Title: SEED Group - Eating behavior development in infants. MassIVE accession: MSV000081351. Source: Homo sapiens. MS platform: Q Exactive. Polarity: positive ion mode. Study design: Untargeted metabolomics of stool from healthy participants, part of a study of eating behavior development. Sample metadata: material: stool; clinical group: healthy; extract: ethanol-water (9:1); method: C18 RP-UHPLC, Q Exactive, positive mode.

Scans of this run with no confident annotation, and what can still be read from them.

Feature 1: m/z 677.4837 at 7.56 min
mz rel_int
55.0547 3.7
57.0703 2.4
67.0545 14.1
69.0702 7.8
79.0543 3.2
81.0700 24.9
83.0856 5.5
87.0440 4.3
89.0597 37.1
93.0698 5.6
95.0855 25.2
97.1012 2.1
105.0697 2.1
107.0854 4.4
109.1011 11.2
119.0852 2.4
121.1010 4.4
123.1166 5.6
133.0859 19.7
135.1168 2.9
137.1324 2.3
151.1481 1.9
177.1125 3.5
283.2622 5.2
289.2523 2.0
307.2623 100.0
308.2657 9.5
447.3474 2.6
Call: By mass alone: 123.1166 C9H15+, 109.1011 C8H13+, 95.0855 C7H11+, 93.0698 C7H9+, 89.0597 C4H9O2+, 83.0856 C6H11+, 81.0700 C6H9+, 69.0702 C5H9+, 67.0545 C5H7+. Possible markers: 89.0597 (polyethylene glycol unit). Candidate ion formulas, none certain: C36H69O11+ 0.36; C35H70N2O8P+ 0.09. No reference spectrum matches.

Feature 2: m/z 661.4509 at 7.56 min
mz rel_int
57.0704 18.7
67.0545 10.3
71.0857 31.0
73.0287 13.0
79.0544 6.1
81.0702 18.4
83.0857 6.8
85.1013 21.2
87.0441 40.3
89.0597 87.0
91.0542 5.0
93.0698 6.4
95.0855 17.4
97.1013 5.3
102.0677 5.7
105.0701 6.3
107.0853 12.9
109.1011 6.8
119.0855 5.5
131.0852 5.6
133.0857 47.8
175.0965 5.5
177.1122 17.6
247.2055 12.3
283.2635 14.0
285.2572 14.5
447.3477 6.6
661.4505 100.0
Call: C35H65O11+; most likely C35H64O11 as [M+H]+. No structure assigned. A better scan would help confirm this. Estimated probability 0.70.
Peak formulas, by exact mass: m/z 57.0704 C4H9+; m/z 67.0545 C5H7+; m/z 71.0857 C5H11+; m/z 73.0287 C3H5O2+; m/z 79.0544 C6H7+; m/z 81.0702 C6H9+; m/z 83.0857 C6H11+; m/z 85.1013 C6H13+; m/z 87.0441 C4H7O2+; m/z 89.0597 C4H9O2+; m/z 91.0542 C7H7+; m/z 93.0698 C7H9+; m/z 95.0855 C7H11+; m/z 97.1013 C7H13+; m/z 105.0701 C8H9+; m/z 107.0853 C8H11+; m/z 109.1011 C8H13+; m/z 119.0855 C9H11+; m/z 131.0852 C10H11+; m/z 175.0965 C8H15O4+; m/z 177.1122 C8H17O4+; m/z 247.2055 C17H27O+; m/z 283.2635 C18H35O2+; m/z 285.2572 C21H33+; m/z 661.4505 precursor
Chance of each structure for C35H64O11 [M+H]+: CCCCCCCCCc1ccc(OCCOCCOCCOCCOCCOCCOCCOCCOCCOCCO)cc1 27%; CCCCCCCCCc1ccccc1OCCOCCOCCOCCOCCOCCOCCOCCOCCOCCO 3%; other 70%

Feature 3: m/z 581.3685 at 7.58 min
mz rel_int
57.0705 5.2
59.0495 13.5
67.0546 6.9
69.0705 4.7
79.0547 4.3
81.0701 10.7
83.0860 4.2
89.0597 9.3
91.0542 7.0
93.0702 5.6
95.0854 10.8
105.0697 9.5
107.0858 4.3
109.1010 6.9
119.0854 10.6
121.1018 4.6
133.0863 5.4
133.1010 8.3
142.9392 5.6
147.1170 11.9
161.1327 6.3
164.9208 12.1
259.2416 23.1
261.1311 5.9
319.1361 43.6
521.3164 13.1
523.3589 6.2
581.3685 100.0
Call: By mass alone: 161.1327 C12H17+, 147.1170 C11H15+, 121.1018 C9H13+, 119.0854 C9H11+, 109.1010 C8H13+, 107.0858 C8H11+, 105.0697 C8H9+, 95.0854 C7H11+, 93.0702 C7H9+, 91.0542 C7H7+, 89.0597 C4H9O2+, 83.0860 C6H11+, 81.0701 C6H9+, 79.0547 C6H7+, 69.0705 C5H9+, 67.0546 C5H7+, 59.0495 C3H7O+, 57.0705 C4H9+. Possible markers: 91.0542 (benzyl or tropylium), 89.0597 (polyethylene glycol unit). No formula scored well. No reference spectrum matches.

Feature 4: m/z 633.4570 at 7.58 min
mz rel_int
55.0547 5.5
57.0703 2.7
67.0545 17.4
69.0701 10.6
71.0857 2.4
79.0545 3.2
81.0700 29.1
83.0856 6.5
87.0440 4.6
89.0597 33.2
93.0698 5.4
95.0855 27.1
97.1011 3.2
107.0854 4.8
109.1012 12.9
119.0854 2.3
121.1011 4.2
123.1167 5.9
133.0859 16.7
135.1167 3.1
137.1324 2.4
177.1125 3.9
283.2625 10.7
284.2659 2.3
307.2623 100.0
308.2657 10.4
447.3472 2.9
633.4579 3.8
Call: C32H66NaO10+; most likely C32H66O10 as [M+Na]+. No structure assigned. Class: Organooxygen compounds. Another ion of the same compound would help confirm this. Estimated probability 0.89.
Peak formulas, by exact mass: m/z 55.0547 C4H7+; m/z 67.0545 C5H7+; m/z 69.0701 C5H9+; m/z 81.0700 C6H9+; m/z 83.0856 C6H11+; m/z 87.0440 C4H7O2+; m/z 89.0597 C4H9O2+; m/z 93.0698 C7H9+; m/z 95.0855 C7H11+; m/z 107.0854 C8H11+; m/z 109.1012 C8H13+; m/z 121.1011 C9H13+; m/z 123.1167 C9H15+; m/z 283.2625 C18H35O2+; m/z 633.4579 precursor

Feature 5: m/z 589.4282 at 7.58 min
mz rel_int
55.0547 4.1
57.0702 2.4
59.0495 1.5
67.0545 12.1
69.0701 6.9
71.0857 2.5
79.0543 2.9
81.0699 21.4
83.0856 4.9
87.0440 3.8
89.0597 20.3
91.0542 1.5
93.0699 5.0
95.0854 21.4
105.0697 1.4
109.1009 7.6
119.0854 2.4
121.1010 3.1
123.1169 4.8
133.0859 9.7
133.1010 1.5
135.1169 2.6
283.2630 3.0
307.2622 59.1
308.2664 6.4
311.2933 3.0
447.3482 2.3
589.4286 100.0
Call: By mass alone: 123.1169 C9H15+, 121.1010 C9H13+, 109.1009 C8H13+, 95.0854 C7H11+, 93.0699 C7H9+, 89.0597 C4H9O2+, 87.0440 C4H7O2+, 83.0856 C6H11+, 81.0699 C6H9+, 69.0701 C5H9+, 67.0545 C5H7+, 55.0547 C4H7+. Possible markers: 89.0597 (polyethylene glycol unit). Candidate ion formulas, none certain: C32H61O9+ 0.22. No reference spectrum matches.

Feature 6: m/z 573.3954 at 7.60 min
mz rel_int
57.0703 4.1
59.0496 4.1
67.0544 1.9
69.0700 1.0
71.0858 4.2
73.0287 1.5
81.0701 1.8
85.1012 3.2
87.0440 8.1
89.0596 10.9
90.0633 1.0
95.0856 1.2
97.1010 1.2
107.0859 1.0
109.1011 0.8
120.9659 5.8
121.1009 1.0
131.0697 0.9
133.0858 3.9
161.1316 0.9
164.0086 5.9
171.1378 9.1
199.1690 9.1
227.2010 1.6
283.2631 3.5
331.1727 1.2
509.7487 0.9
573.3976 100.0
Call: C29H58NaO9+; most likely C29H58O9 as [M+Na]+. No structure assigned. Another ion of the same compound would help confirm this. Estimated probability 0.82.
Peak formulas, by exact mass: m/z 57.0703 C4H9+; m/z 59.0496 C3H7O+; m/z 67.0544 C5H7+; m/z 69.0700 C5H9+; m/z 71.0858 C5H11+; m/z 73.0287 C3H5O2+; m/z 81.0701 C6H9+; m/z 85.1012 C6H13+; m/z 87.0440 C4H7O2+; m/z 89.0596 C4H9O2+; m/z 95.0856 C7H11+; m/z 97.1010 C7H13+; m/z 107.0859 C8H11+; m/z 109.1011 C8H13+; m/z 121.1009 C9H13+; m/z 131.0697 C6H11O3+; m/z 161.1316 C12H17+; m/z 171.1378 C10H19O2+; m/z 199.1690 C12H23O2+; m/z 227.2010 C14H27O2+; m/z 283.2631 C18H35O2+; m/z 331.1727 C14H28NaO7+; m/z 573.3976 precursor

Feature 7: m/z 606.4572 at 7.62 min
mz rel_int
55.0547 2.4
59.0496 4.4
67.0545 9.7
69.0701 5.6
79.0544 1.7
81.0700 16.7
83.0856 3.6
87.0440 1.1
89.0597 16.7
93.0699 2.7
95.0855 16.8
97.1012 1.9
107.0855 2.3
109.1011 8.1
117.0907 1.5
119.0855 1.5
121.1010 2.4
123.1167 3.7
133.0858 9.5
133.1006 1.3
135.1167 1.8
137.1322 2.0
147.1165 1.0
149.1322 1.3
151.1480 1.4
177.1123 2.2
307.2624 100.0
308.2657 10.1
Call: C32H64NO9+; most likely C32H60O9 as [M+NH4]+. No structure assigned. Class: Fatty Acyls. Estimated probability 0.89.
Peak formulas, by exact mass: m/z 59.0496 C3H7O+; m/z 67.0545 C5H7+; m/z 69.0701 C5H9+; m/z 81.0700 C6H9+; m/z 95.0855 C7H11+; m/z 109.1011 C8H13+; m/z 307.2624 C20H35O2+
Chance of each structure for C32H60O9 [M+NH4]+: CCCCCC=CCC=CCCCCCCCC(=O)OCCOCCOCCOCCOCCOCCOCCO (in silico) 18%; other 82%

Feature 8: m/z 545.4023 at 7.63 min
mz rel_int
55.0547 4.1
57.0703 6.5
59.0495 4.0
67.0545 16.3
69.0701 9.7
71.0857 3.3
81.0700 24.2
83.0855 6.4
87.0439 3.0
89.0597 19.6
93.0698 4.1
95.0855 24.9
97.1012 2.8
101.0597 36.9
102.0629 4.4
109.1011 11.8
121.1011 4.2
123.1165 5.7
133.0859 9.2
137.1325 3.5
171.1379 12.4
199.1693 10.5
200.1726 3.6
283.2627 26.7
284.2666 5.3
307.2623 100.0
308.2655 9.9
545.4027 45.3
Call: C28H58NaO8+; most likely C28H58O8 as [M+Na]+. No structure assigned. Another ion of the same compound would help confirm this. Estimated probability 0.76.
Peak formulas, by exact mass: m/z 55.0547 C4H7+; m/z 57.0703 C4H9+; m/z 59.0495 C3H7O+; m/z 67.0545 C5H7+; m/z 69.0701 C5H9+; m/z 81.0700 C6H9+; m/z 83.0855 C6H11+; m/z 93.0698 C7H9+; m/z 95.0855 C7H11+; m/z 101.0597 C5H9O2+; m/z 109.1011 C8H13+; m/z 121.1011 C9H13+; m/z 123.1165 C9H15+; m/z 171.1379 C10H19O2+; m/z 199.1693 C12H23O2+; m/z 283.2627 C18H35O2+; m/z 307.2623 C18H36NaO2+; m/z 545.4027 precursor

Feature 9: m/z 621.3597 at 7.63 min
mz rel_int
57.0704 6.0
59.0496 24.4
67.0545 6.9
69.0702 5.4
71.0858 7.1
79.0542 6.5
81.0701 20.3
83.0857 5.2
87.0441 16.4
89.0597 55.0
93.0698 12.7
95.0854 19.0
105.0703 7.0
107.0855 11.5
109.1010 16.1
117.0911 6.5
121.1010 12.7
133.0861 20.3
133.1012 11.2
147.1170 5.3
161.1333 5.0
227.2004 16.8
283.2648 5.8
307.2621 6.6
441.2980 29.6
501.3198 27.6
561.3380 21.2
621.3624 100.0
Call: Neutral losses: C2H4O2 to 561.3380, C6H12O6 to 441.2980. By mass alone: 161.1333 C12H17+, 147.1170 C11H15+, 121.1010 C9H13+, 109.1010 C8H13+, 107.0855 C8H11+, 105.0703 C8H9+, 95.0854 C7H11+, 93.0698 C7H9+, 89.0597 C4H9O2+, 87.0441 C4H7O2+, 83.0857 C6H11+, 81.0701 C6H9+, 79.0542 C6H7+, 71.0858 C5H11+, 69.0702 C5H9+, 67.0545 C5H7+, 59.0496 C3H7O+, 57.0704 C4H9+. Possible markers: 89.0597 (polyethylene glycol unit). No formula scored well. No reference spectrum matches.

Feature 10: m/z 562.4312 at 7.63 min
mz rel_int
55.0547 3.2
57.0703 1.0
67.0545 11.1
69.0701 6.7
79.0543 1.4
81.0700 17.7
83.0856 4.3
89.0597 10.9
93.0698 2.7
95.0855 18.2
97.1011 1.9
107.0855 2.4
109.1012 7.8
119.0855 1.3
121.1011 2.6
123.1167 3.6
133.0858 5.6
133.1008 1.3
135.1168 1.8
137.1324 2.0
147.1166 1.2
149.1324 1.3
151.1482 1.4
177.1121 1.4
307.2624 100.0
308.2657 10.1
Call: Tentatively CCCCCC=CCC=CCCCCCCCC(=O)OCCOCCOCCOCCOCCOCCO or a related isomer (C30H56O8, [M+NH4]+). Class: Fatty Acyls. Estimated probability 0.64.
Peak formulas, by exact mass: m/z 67.0545 C5H7+; m/z 69.0701 C5H9+; m/z 81.0700 C6H9+; m/z 83.0856 C6H11+; m/z 95.0855 C7H11+; m/z 109.1012 C8H13+; m/z 307.2624 C20H35O2+
Chance of each structure for C30H56O8 [M+NH4]+: CCCCCC=CCC=CCCCCCCCC(=O)OCCOCCOCCOCCOCCOCCO 64%; other 36%

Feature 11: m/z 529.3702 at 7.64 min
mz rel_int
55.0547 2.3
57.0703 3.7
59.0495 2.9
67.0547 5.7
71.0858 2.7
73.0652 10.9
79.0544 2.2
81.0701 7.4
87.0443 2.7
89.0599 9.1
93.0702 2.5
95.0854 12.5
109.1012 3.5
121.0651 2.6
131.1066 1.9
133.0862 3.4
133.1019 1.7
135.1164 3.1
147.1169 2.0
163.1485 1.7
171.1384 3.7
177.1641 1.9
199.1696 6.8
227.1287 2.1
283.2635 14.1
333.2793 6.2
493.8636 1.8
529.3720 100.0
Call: By mass alone: 171.1384 C10H19O2+, 163.1485 C12H19+, 147.1169 C11H15+, 135.1164 C10H15+, 121.0651 C8H9O+, 109.1012 C8H13+, 95.0854 C7H11+, 93.0702 C7H9+, 89.0599 C4H9O2+, 87.0443 C4H7O2+, 81.0701 C6H9+, 79.0544 C6H7+, 73.0652 C4H9O+, 71.0858 C5H11+, 67.0547 C5H7+, 59.0495 C3H7O+, 57.0703 C4H9+, 55.0547 C4H7+. Possible markers: 89.0599 (polyethylene glycol unit). Candidate ion formulas, none certain: C29H53O8+ 0.23. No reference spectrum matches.

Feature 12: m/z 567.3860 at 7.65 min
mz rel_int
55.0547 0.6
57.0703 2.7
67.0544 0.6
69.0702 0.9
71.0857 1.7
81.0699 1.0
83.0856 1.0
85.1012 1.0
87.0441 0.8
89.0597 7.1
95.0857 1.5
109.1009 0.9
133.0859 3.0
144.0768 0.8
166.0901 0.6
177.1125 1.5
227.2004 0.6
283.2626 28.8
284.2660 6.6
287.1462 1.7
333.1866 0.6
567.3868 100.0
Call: Tentatively CCCCCC=CCC=CCCCCCCCC(=O)OCCOCCOCCOCCOCCOCCO or a related isomer (C30H56O8, [M+Na]+). Class: Fatty Acyls. Another ion of the same compound would help confirm this. Estimated probability 0.59.
Peak formulas, by exact mass: m/z 57.0703 C4H9+; m/z 71.0857 C5H11+; m/z 95.0857 C7H11+; m/z 283.2626 C18H35O2+; m/z 287.1462 C12H24NaO6+; m/z 567.3868 precursor

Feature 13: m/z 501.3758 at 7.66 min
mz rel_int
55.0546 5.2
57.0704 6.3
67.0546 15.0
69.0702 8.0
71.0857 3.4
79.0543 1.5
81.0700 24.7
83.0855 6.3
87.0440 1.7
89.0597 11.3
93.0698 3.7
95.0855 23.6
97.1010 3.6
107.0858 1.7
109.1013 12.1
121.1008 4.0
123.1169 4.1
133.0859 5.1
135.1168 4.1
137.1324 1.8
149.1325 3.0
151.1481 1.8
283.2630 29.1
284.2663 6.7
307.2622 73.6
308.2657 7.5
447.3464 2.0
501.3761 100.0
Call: C26H54NaO7+; most likely C26H54O7 as [M+Na]+. No structure assigned. Another ion of the same compound would help confirm this. Estimated probability 0.72.
Peak formulas, by exact mass: m/z 55.0546 C4H7+; m/z 57.0704 C4H9+; m/z 67.0546 C5H7+; m/z 69.0702 C5H9+; m/z 71.0857 C5H11+; m/z 81.0700 C6H9+; m/z 83.0855 C6H11+; m/z 93.0698 C7H9+; m/z 95.0855 C7H11+; m/z 97.1010 C7H13+; m/z 109.1013 C8H13+; m/z 121.1008 C9H13+; m/z 123.1169 C9H15+; m/z 135.1168 C10H15+; m/z 149.1325 C11H17+; m/z 283.2630 C18H35O2+; m/z 307.2622 C18H36NaO2+; m/z 501.3761 precursor

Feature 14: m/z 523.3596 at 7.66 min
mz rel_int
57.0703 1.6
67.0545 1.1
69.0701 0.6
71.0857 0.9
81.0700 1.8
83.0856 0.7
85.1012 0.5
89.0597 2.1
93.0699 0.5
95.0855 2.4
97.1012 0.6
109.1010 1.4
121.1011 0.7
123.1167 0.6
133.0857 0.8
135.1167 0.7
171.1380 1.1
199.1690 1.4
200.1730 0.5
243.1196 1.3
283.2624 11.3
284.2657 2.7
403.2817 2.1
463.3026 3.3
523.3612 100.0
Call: Tentative composition C28H52NaO7+. Another ion of the same compound would help confirm this. Estimated probability 0.61.
Peak formulas, by exact mass: m/z 57.0703 C4H9+; m/z 67.0545 C5H7+; m/z 69.0701 C5H9+; m/z 71.0857 C5H11+; m/z 81.0700 C6H9+; m/z 83.0856 C6H11+; m/z 85.1012 C6H13+; m/z 93.0699 C7H9+; m/z 95.0855 C7H11+; m/z 97.1012 C7H13+; m/z 109.1010 C8H13+; m/z 121.1011 C9H13+; m/z 123.1167 C9H15+; m/z 135.1167 C10H15+; m/z 171.1380 C10H19O2+; m/z 199.1690 C12H23O2+; m/z 243.1196 C10H20NaO5+; m/z 283.2624 C18H35O2+; m/z 463.3026 C25H44NaO6+; m/z 523.3612 precursor

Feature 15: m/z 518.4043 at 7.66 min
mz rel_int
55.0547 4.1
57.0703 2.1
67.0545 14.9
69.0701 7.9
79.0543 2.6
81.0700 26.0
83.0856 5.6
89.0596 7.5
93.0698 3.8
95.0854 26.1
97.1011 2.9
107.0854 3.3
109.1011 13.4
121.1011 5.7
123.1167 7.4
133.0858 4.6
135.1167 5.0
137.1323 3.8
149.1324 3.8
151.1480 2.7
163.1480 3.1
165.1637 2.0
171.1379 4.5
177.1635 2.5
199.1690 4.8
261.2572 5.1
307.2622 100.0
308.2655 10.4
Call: The ion is C28H56NO7+. A better scan would help confirm this. Some main peaks are unassigned, so the spectrum may be mixed.
